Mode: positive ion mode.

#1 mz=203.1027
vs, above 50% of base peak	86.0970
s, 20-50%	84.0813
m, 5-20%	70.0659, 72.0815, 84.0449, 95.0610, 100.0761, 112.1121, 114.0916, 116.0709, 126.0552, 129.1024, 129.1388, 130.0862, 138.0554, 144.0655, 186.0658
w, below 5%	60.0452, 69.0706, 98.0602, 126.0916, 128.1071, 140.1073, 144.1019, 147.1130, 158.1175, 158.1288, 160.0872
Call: C8H15N2O4+; most likely C8H14N2O4 as [M+H]+. No structure assigned. (p = 0.82). It comes off at 0.4 min.
Peak formulas, by exact mass: 144.1019 C7H14NO2+ (loss of CHNO2) | 144.0655 C6H10NO3+ (loss of C2H5NO) | 138.0554 C7H8NO2+ (loss of CH7NO2) | 130.0862 C6H12NO2+ (loss of C2H3NO2) | 129.1024 C6H13N2O+ (loss of C2H2O3) | 126.0552 C6H8NO2+ (loss of C2H7NO2) | 116.0709 C5H10NO2+ (loss of C3H5NO2) | 114.0916 C6H12NO+ (loss of C2H3NO3) | 112.1121 C7H14N+ (loss of CHNO4) | 100.0761 C5H10NO+ (loss of C3H5NO3) | 95.0610 C5H7N2+ (loss of C3H8O4) | 86.0970 C5H12N+ (loss of C3H3NO4) | 84.0813 C5H10N+ (loss of C3H5NO4) | 84.0449 C4H6NO+ (loss of C4H9NO3) | 72.0815 C4H10N+ (loss of C4H5NO4) | 70.0659 C4H8N+ (loss of C4H7NO4) | 60.0452 C2H6NO+ (loss of C6H9NO3)

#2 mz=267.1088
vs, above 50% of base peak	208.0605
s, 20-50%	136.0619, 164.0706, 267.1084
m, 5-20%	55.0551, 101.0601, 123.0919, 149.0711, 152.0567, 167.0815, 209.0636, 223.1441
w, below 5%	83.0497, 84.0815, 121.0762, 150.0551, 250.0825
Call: By mass alone: 136.0619 C5H6N5+, 123.0919 C7H11N2+, 101.0601 C5H9O2+. Often a marker: 136.0619 (protonated adenine); isomers are possible. It comes off at 0.4 min.

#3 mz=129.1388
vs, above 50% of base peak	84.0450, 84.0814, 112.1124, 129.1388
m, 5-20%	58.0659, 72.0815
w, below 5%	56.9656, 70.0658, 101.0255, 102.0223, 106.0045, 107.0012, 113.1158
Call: C7H17N2+; most likely C7H16N2 as [M+H]+. No structure assigned. (p = 0.79). It comes off at 0.4 min.
Possible structures for C7H16N2 [M+H]+ (probability): 3-pyrrolidin-1-ylpropan-1-amine, NCCCN1CCCC1 0.13 | 1,5-diazonane, C1CCNCCCNC1 0.05 | not listed 0.82
Peak formulas, by exact mass: 129.1388 C7H17N2+ (precursor) | 112.1124 C7H14N+ (loss of NH3) | 84.0814 C5H10N+ (loss of C2H7N) | 72.0815 C4H10N+ (loss of C3H7N) | 58.0659 C3H8N+ (loss of C4H9N)

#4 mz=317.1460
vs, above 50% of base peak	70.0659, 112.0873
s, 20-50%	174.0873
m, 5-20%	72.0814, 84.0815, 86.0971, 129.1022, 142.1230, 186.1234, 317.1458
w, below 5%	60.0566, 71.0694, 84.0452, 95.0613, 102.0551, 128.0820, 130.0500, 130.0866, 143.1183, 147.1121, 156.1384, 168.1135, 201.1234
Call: By mass alone: 174.0873 C6H12N3O3+, 142.1230 C8H16NO+, 129.1022 C6H13N2O+, 112.0873 C5H10N3+, 86.0971 C5H12N+, 84.0815 C5H10N+, 72.0814 C4H10N+, 70.0659 C4H8N+. Often a marker: 84.0815 (lysine or pipecolate immonium), 70.0659 (proline immonium); isomers are possible. Tentative formulas, best first: C13H25N4OS2+ (score 0.08, explains 74%). It comes off at 0.4 min.

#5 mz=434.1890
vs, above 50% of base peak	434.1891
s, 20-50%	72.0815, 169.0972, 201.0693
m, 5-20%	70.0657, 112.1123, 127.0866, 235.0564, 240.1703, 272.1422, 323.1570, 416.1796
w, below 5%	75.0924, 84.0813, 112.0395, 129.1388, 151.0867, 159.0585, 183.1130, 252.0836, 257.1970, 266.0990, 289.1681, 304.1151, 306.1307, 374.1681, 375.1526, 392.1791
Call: C17H32N5O4S2+; most likely C17H31N5O4S2 as [M+H]+. No structure assigned. Likely class: Carboxylic acids and derivatives. (p = 0.87). It comes off at 0.4 min.
Peak formulas, by exact mass: 434.1891 C17H32N5O4S2+ (precursor) | 416.1796 C17H30N5O3S2+ (loss of H2O) | 392.1791 C15H30N5O3S2+ (loss of C2H2O) | 375.1526 C15H27N4O3S2+ (loss of C2H5NO) | 374.1681 C15H28N5O2S2+ (loss of C2H4O2) | 323.1570 C12H27N4O2S2+ (loss of C5H5NO2) | 306.1307 C12H24N3O2S2+ (loss of C5H8N2O2) | 304.1151 C12H22N3O2S2+ (loss of C5H10N2O2) | 272.1422 C12H22N3O2S+ (loss of C5H10N2O2S) | 266.0990 C9H20N3O2S2+ (loss of C8H12N2O2) | 257.1970 C12H25N4O2+ (loss of C5H7NO2S2) | 240.1703 C12H22N3O2+ (loss of C5H10N2O2S2) | 183.1130 C9H15N2O2+ | 169.0972 C8H13N2O2+ | 159.0585 C6H11N2OS+ | 151.0867 C8H11N2O+ | 129.1388 C7H17N2+ | 127.0866 C6H11N2O+ | 112.1123 C7H14N+ | 112.0395 C5H6NO2+ | 84.0813 C5H10N+ | 75.0924 C3H11N2+ | 72.0815 C4H10N+ | 70.0657 C4H8N+

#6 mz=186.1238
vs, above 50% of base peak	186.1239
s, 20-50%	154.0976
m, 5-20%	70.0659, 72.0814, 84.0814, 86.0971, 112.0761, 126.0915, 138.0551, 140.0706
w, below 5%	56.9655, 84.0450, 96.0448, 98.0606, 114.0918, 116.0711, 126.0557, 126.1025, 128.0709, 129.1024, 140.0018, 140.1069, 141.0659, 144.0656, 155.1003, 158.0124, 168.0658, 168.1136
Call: Ion formula probably C8H16N3O2+. This scan alone may not settle the call. (p = 0.79). It comes off at 0.4 min.
Peak formulas, by exact mass: 186.1239 C8H16N3O2+ (precursor) | 168.1136 C8H14N3O+ (loss of H2O) | 154.0976 C7H12N3O+ (loss of CH4O) | 141.0659 C6H9N2O2+ (loss of C2H7N) | 140.0706 C7H10NO2+ (loss of CH6N2) | 129.1024 C6H13N2O+ (loss of C2H3NO) | 128.0709 C6H10NO2+ (loss of C2H6N2) | 126.1025 C6H12N3+ (loss of C2H4O2) | 126.0915 C7H12NO+ (loss of CH4N2O) | 126.0557 C6H8NO2+ (loss of C2H8N2) | 116.0711 C5H10NO2+ (loss of C3H6N2) | 114.0918 C6H12NO+ (loss of C2H4N2O) | 112.0761 C6H10NO+ (loss of C2H6N2O) | 98.0606 C5H8NO+ (loss of C3H8N2O) | 96.0448 C5H6NO+ (loss of C3H10N2O) | 86.0971 C5H12N+ (loss of C3H4N2O2) | 84.0814 C5H10N+ (loss of C3H6N2O2) | 84.0450 C4H6NO+ (loss of C4H10N2O) | 72.0814 C4H10N+ (loss of C4H6N2O2) | 70.0659 C4H8N+ (loss of C4H8N2O2)

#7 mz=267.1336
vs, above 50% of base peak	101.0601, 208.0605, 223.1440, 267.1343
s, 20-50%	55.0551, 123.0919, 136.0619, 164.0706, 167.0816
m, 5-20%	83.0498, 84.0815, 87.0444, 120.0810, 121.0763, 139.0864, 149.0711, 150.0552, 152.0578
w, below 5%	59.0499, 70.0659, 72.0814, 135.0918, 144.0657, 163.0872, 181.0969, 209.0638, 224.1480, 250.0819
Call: Ion formula probably C13H19N2O4+. This scan alone may not settle the call. (p = 0.80). It comes off at 0.4 min.
Peak formulas, by exact mass: 267.1343 C13H19N2O4+ (precursor) | 223.1440 C12H19N2O2+ (loss of CO2) | 208.0605 C10H10NO4+ (loss of C3H9N) | 167.0816 C8H11N2O2+ (loss of C5H8O2) | 164.0706 C9H10NO2+ (loss of C4H9NO2) | 150.0552 C8H8NO2+ (loss of C5H11NO2) | 149.0711 C8H9N2O+ (loss of C5H10O3) | 139.0864 C7H11N2O+ (loss of C6H8O3) | 123.0919 C7H11N2+ (loss of C6H8O4) | 121.0763 C7H9N2+ (loss of C6H10O4) | 120.0810 C8H10N+ (loss of C5H9NO4) | 101.0601 C5H9O2+ (loss of C8H10N2O2) | 87.0444 C4H7O2+ (loss of C9H12N2O2) | 84.0815 C5H10N+ (loss of C8H9NO4) | 83.0498 C5H7O+ (loss of C8H12N2O3) | 55.0551 C4H7+

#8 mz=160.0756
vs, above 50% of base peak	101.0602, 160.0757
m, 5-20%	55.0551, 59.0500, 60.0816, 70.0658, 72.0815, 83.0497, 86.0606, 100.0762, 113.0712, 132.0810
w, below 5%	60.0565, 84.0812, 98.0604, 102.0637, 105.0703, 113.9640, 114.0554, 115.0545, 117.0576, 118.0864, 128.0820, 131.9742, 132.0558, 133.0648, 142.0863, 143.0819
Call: C10H10NO+; most likely C10H9NO as [M+H]+. No structure assigned. It comes off at 0.4 min.

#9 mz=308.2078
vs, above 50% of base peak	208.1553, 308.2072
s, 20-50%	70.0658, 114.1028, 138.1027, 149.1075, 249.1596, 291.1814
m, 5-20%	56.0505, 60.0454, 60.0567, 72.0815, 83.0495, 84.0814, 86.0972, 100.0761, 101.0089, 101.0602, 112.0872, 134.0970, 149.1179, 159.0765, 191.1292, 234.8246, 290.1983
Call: Precursor loses NH3 to 291.1814, H2O to 290.1983. Tentative formulas, best first: C15H26N5O2+ (score 0.74, explains 94%). Top candidate: [M+H]+ of C15H25N5O2. Under C15H26N5O2+: main product ions: 291.1814 C15H23N4O2+, 290.1983 C15H24N5O+, 249.1596 C14H21N2O2+, 208.1553 C10H18N5+, 191.1292 C10H15N4+, 149.1075 C9H13N2+, 138.1027 C7H12N3+, 134.0970 C9H12N+, 114.1028 C5H12N3+, 112.0872 C5H10N3+, 101.0602 C5H9O2+, 100.0761 C5H10NO+, 86.0972 C5H12N+, 84.0814 C5H10N+, 83.0495 C5H7O+, 72.0815 C4H10N+, 70.0658 C4H8N+, 60.0454 C2H6NO+, 56.0505 C3H6N+. It comes off at 0.4 min.

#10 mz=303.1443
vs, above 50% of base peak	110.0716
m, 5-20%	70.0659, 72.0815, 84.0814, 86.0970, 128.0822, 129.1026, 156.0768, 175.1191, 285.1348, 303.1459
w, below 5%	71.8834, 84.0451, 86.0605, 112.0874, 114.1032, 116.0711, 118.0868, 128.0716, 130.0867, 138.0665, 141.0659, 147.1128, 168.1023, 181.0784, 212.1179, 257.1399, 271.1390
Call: C15H19N4O3+; most likely C15H18N4O3 as [M+H]+. No structure assigned. Likely class: Carboxylic acids and derivatives. (p = 0.88). It comes off at 0.4 min.
Possible structures for C15H18N4O3 [M+H]+ (probability): Histidinyl-Phenylalanine, NC(Cc1cnc[nH]1)C(=O)NC(Cc1ccccc1)C(=O)O 0.16 | Phe-his, NC(Cc1ccccc1)C(=O)NC(Cc1cnc[nH]1)C(=O)O 0.06 | not listed 0.78
Peak formulas, by exact mass: 303.1459 C15H19N4O3+ (precursor) | 285.1348 C15H17N4O2+ (loss of H2O) | 257.1399 C14H17N4O+ (loss of CH2O2) | 212.1179 C13H14N3+ (loss of C2H5NO3) | 156.0768 C6H10N3O2+ (loss of C9H9NO) | 129.1026 C6H13N2O+ (loss of C9H6N2O2) | 128.0822 C5H10N3O+ (loss of C10H9NO2) | 112.0874 C5H10N3+ (loss of C10H9NO3) | 110.0716 C5H8N3+ (loss of C10H11NO3) | 86.0970 C5H12N+ | 86.0605 C4H8NO+ | 84.0814 C5H10N+ | 72.0815 C4H10N+ | 70.0659 C4H8N+

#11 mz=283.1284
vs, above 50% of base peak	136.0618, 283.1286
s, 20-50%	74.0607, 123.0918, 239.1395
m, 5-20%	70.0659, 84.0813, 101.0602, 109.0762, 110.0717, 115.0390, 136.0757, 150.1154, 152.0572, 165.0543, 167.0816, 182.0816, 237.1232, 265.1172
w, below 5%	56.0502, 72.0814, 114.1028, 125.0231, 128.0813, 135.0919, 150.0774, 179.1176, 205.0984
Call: Composition C13H19N2O5+; not identified further. Likely class: Carboxylic acids and derivatives. (p = 0.99). It comes off at 0.4 min.
Peak formulas, by exact mass: 283.1286 C13H19N2O5+ (precursor) | 239.1395 C12H19N2O3+ (loss of CO2) | 237.1232 C12H17N2O3+ (loss of CH2O2) | 205.0984 C11H13N2O2+ (loss of C2H6O3) | 182.0816 C9H12NO3+ (loss of C4H7NO2) | 179.1176 C10H15N2O+ (loss of C3H4O4) | 167.0816 C8H11N2O2+ (loss of C5H8O3) | 165.0543 C9H9O3+ (loss of C4H10N2O2) | 150.1154 C9H14N2+• | 136.0757 C8H10NO+ (loss of C5H9NO4) | 135.0919 C8H11N2+ (loss of C5H8O5) | 125.0231 C6H5O3+ (loss of C7H14N2O2) | 123.0918 C7H11N2+ (loss of C6H8O5) | 115.0390 C5H7O3+ (loss of C8H12N2O2) | 109.0762 C6H9N2+ (loss of C7H10O5) | 101.0602 C5H9O2+ (loss of C8H10N2O3) | 84.0813 C5H10N+ (loss of C8H9NO5) | 74.0607 C3H8NO+ | 72.0814 C4H10N+ | 70.0659 C4H8N+ | 56.0502 C3H6N+

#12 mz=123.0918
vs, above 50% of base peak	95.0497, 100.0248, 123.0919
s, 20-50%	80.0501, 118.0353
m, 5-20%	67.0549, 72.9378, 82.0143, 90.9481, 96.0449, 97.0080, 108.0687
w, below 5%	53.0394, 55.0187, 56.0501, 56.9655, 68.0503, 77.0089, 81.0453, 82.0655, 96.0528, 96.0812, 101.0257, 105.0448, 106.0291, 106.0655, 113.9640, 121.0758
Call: Ion formula probably C7H11N2+. This spectrum alone may not be enough to confirm it. Much of the strong signal is not assigned to this ion. It comes off at 0.4 min.

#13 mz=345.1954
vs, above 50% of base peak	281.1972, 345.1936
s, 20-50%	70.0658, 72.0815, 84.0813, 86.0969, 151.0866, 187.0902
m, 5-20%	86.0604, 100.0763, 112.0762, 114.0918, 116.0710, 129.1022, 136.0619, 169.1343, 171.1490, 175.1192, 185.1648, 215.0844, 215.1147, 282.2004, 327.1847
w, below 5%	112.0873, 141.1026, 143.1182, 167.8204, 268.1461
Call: Precursor loses H2O to 327.1847. Tentative formulas, best first: C15H29N4O3S+ (score 0.79, explains 96%). Top candidate: [M+H]+ of C15H28N4O3S. Under C15H29N4O3S+: assigned ions: 327.1847 C15H27N4O2S+, 281.1972 C14H25N4O2+, 215.1147 C8H15N4O3+, 215.0844 C9H15N2O2S+, 187.0902 C8H15N2OS+, 185.1648 C10H21N2O+, 175.1192 C6H15N4O2+, 171.1490 C9H19N2O+, 169.1343 C9H17N2O+, 151.0866 C8H11N2O+, 143.1182 C7H15N2O+, 141.1026 C7H13N2O+, 129.1022 C6H13N2O+, 116.0710 C5H10NO2+, 114.0918 C6H12NO+, 112.0873 C5H10N3+, 112.0762 C6H10NO+, 100.0763 C5H10NO+, 86.0969 C5H12N+, 86.0604 C4H8NO+, 84.0813 C5H10N+, 72.0815 C4H10N+, 70.0658 C4H8N+. It comes off at 0.4 min.

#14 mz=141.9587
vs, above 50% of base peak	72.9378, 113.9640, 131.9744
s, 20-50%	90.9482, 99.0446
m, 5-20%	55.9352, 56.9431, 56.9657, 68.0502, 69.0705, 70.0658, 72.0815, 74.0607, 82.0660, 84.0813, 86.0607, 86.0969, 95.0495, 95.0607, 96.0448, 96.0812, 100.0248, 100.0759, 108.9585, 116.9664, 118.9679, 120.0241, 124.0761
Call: Likely iron adduct ion: FeC3H4NO2+. (p = 0.97). It comes off at 0.5 min.

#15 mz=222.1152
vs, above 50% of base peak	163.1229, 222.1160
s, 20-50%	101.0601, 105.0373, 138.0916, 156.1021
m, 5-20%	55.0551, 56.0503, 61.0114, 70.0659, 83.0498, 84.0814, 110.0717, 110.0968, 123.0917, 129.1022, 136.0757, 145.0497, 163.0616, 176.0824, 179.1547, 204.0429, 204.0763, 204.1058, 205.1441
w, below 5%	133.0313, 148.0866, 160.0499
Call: C9H20NO3S+; most likely C9H19NO3S as [M+H]+. No structure assigned. (p = 0.91). It comes off at 0.5 min.
Peak formulas, by exact mass: 222.1160 C9H20NO3S+ (precursor) | 204.1058 C9H18NO2S+ (loss of H2O) | 156.1021 C8H14NO2+ (loss of CH6OS) | 138.0916 C8H12NO+ (loss of CH8O2S) | 136.0757 C8H10NO+ (loss of CH10O2S) | 133.0313 C5H9O2S+ (loss of C4H11NO) | 110.0968 C7H12N+ (loss of C2H8O3S) | 105.0373 C4H9OS+ (loss of C5H11NO2) | 101.0601 C5H9O2+ (loss of C4H11NOS) | 84.0814 C5H10N+ (loss of C4H10O3S) | 83.0498 C5H7O+ (loss of C4H13NO2S) | 70.0659 C4H8N+ (loss of C5H12O3S) | 61.0114 C2H5S+ (loss of C7H15NO3) | 56.0503 C3H6N+ (loss of C6H14O3S) | 55.0551 C4H7+ (loss of C5H13NO3S)

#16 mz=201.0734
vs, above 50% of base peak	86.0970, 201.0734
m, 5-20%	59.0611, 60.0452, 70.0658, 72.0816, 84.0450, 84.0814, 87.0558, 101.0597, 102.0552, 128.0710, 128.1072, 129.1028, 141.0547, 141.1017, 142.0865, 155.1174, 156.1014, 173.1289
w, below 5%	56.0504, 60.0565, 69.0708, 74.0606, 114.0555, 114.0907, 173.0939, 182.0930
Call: By mass alone: 128.0710 C6H10NO2+, 101.0597 C5H9O2+, 84.0450 C4H6NO+, 70.0658 C4H8N+, 59.0611 C2H7N2+. Often a marker: 84.0450 (glutamate or glutamine fragment), 70.0658 (proline immonium); isomers are possible. It comes off at 0.5 min.

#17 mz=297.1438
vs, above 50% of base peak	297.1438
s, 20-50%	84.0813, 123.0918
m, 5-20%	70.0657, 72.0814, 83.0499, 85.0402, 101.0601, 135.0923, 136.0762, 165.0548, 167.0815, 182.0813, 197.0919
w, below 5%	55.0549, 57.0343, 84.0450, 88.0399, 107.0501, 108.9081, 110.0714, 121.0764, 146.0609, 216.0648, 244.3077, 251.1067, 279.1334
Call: C14H21N2O5+; most likely C14H20N2O5 as [M+H]+. No structure assigned. Likely class: Carboxylic acids and derivatives. This scan alone may not settle the call. (p = 0.79). It comes off at 0.5 min.
Possible structures for C14H20N2O5 [M+H]+ (probability): CC(=O)NC(CCCCn1cc(O)c(=O)cc1C)C(=O)O (in silico) 0.07 | CC(=O)NC(CCCCn1ccc(=O)c(O)c1C)C(=O)O (in silico) 0.03 | not listed 0.90
Peak formulas, by exact mass: 297.1438 C14H21N2O5+ (precursor) | 279.1334 C14H19N2O4+ (loss of H2O) | 197.0919 C9H13N2O3+ (loss of C5H8O2) | 182.0813 C9H12NO3+ (loss of C5H9NO2) | 167.0815 C8H11N2O2+ (loss of C6H10O3) | 165.0548 C9H9O3+ (loss of C5H12N2O2) | 146.0609 C9H8NO+ (loss of C5H13NO4) | 136.0762 C8H10NO+ (loss of C6H11NO4) | 135.0923 C8H11N2+ (loss of C6H10O5) | 123.0918 C7H11N2+ (loss of C7H10O5) | 121.0764 C7H9N2+ (loss of C7H12O5) | 107.0501 C7H7O+ (loss of C7H14N2O4) | 101.0601 C5H9O2+ (loss of C9H12N2O3) | 88.0399 C3H6NO2+ | 85.0402 C3H5N2O+ | 84.0813 C5H10N+ | 84.0450 C4H6NO+ | 83.0499 C5H7O+ | 72.0814 C4H10N+ | 70.0657 C4H8N+ | 57.0343 C3H5O+ | 55.0549 C4H7+

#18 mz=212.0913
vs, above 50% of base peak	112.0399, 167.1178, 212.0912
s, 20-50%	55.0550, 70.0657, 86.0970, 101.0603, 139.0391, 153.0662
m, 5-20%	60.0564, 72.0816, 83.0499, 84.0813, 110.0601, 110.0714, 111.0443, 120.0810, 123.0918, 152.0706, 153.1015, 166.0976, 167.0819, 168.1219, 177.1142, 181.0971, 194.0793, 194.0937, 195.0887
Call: C10H14NO4+; most likely C10H13NO4 as [M+H]+. No structure assigned. This scan alone may not settle the call. (p = 0.77). It comes off at 0.5 min.
Peak formulas, by exact mass: 212.0912 C10H14NO4+ (precursor) | 195.0887 C10H13NO3+• | 152.0706 C8H10NO2+ (loss of C2H4O2) | 139.0391 C7H7O3+ (loss of C3H7NO) | 120.0810 C8H10N+ (loss of C2H4O4) | 112.0399 C5H6NO2+ (loss of C5H8O2) | 111.0443 C6H7O2+ (loss of C4H7NO2) | 110.0601 C6H8NO+ (loss of C4H6O3) | 101.0603 C5H9O2+ (loss of C5H5NO2) | 84.0813 C5H10N+ (loss of C5H4O4) | 83.0499 C5H7O+ (loss of C5H7NO3) | 72.0816 C4H10N+ (loss of C6H4O4) | 70.0657 C4H8N+ (loss of C6H6O4) | 55.0550 C4H7+ (loss of C6H7NO4)

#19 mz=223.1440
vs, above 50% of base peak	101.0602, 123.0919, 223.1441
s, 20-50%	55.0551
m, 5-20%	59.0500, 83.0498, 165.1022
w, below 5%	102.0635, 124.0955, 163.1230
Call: Ion formula probably C12H19N2O2+. (p = 0.84). It comes off at 0.5 min.
Peak formulas, by exact mass: 223.1441 C12H19N2O2+ (precursor) | 165.1022 C9H13N2O+ (loss of C3H6O) | 163.1230 C10H15N2+ (loss of C2H4O2) | 123.0919 C7H11N2+ (loss of C5H8O2) | 101.0602 C5H9O2+ (loss of C7H10N2) | 83.0498 C5H7O+ (loss of C7H12N2O) | 59.0500 C3H7O+ (loss of C9H12N2O) | 55.0551 C4H7+ (loss of C8H12N2O2)

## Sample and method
Organism: Rattus norvegicus
Instrument: Q Exactive
Preparation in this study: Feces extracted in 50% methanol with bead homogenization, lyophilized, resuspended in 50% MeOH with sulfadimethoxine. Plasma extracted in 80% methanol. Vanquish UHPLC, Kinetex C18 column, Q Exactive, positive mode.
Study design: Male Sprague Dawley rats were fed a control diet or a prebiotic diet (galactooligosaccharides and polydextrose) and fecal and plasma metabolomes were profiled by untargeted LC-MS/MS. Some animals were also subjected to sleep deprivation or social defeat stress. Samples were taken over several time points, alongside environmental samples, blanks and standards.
Sample: extract: methanol-water methanol-water (1:1); strain: Sprague Dawley; time: time point 3; method: C18 reverse phase, positive mode, Q Exactive; treatment: control diet; latitude and longitude as deposited: 42.06 N, 87.67 W; material: feces; sleep: ad libitum
Study: ONR Primary - Stool and Plasma
